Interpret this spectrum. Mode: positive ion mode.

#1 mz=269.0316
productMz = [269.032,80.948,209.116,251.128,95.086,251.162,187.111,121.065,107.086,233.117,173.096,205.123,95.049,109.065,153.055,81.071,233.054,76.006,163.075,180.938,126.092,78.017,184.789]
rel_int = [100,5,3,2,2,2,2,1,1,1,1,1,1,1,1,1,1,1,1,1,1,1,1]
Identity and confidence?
Fragments with one fitting formula: 121.065 C8H9O+, 109.065 C7H9O+, 95.049 C6H7O+. Formula: undetermined. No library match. RT = 4.1 min

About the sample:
Mass spectrometer: Q Exactive
Run type: blank
Dataset: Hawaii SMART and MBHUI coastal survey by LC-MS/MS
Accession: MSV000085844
